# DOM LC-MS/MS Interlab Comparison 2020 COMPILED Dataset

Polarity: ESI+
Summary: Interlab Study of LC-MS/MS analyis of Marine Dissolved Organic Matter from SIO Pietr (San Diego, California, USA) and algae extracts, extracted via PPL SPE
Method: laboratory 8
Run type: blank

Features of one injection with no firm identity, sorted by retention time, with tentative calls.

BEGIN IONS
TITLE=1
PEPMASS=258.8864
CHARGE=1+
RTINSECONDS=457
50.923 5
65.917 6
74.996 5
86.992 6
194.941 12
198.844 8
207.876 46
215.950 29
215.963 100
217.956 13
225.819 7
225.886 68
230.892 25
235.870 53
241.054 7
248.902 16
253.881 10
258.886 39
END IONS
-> Reads as inorganic or metal-containing ion.

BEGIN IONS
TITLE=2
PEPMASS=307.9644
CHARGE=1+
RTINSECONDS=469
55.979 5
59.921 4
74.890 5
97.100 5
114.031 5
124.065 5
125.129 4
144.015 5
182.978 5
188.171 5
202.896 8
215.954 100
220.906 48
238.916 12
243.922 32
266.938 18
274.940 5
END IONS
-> Reads as inorganic or metal-containing ion.

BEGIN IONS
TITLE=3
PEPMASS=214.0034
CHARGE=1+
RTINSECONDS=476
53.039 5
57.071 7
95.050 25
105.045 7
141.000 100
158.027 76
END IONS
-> Unassigned.

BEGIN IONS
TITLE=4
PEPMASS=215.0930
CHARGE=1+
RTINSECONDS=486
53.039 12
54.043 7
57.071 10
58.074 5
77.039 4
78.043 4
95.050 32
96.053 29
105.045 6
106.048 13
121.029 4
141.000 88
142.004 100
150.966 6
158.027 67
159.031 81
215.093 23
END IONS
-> Precursor loses C4H8 to 159.031, C6H10O5 to 53.039.

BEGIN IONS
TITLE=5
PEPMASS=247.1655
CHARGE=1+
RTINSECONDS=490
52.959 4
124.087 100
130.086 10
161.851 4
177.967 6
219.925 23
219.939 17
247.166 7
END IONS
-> The ion at 124.087 would be the monomer if this is a proton-bound dimer.

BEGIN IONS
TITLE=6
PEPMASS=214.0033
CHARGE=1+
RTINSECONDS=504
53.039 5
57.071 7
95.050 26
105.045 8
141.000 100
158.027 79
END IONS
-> Not annotated.

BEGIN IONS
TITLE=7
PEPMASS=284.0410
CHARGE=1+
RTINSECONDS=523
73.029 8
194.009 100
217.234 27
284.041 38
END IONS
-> Candidate ion formulas, none certain: C12H14NO3S2+ (score 0.82, explains 58%). If right, neutral C12H13NO3S2, [M+H]+. Assuming C12H14NO3S2+: assigned ions: 194.009 C9H8NS2+, 73.029 C3H5O2+.

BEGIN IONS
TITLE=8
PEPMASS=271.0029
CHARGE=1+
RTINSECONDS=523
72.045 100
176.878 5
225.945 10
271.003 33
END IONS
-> Precursor loses C2H7N to 225.945. Candidate ion formulas, none certain: C11H9Cl2N2O2+ (score 0.09, explains 52%).

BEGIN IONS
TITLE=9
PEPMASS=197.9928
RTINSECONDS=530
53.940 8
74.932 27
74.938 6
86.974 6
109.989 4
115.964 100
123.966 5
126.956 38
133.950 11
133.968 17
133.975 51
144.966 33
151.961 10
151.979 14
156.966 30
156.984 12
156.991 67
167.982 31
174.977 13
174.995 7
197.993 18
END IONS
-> Reads as inorganic or metal-containing ion.

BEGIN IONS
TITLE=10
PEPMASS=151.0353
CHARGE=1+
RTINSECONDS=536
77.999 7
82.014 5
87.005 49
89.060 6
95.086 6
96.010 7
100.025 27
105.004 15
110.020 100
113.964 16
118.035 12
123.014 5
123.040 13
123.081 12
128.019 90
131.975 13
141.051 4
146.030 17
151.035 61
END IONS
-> Likely magnesium adduct ion: MgC5H7N2O2+. A better scan would help confirm this.

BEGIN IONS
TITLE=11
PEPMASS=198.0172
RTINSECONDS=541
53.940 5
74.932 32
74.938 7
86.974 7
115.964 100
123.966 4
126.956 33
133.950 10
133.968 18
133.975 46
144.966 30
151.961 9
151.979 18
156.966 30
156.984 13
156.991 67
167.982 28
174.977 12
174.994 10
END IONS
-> Reads as inorganic or metal-containing ion.

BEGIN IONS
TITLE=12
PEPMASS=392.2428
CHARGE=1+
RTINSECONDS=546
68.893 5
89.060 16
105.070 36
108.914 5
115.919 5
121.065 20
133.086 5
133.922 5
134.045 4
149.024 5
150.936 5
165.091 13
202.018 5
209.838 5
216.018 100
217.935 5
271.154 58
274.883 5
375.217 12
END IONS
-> Ion formula probably C22H34NO5+.

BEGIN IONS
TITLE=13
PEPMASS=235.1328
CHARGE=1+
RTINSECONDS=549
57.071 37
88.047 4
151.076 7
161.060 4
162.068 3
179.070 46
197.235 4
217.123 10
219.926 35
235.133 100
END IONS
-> Ion C14H19O3+, likely [M+H]+ of C14H18O3; structure open.
Assigned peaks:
57.071 = C4H9+
151.076 = C9H11O2+
161.060 = C10H9O2+
179.070 = C10H11O3+
217.123 = C14H17O2+
235.133 = precursor

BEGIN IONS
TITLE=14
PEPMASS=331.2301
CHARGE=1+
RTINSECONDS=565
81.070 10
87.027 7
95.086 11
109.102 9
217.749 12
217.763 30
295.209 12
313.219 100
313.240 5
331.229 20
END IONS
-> Ion formula probably C18H35O3S+. A better scan would help confirm this.

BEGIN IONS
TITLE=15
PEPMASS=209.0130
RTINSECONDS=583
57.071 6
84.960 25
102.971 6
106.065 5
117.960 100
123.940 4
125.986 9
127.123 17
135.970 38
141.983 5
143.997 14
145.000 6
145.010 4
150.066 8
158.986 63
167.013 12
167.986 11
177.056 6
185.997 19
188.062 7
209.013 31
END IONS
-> Reads as inorganic or metal-containing ion.
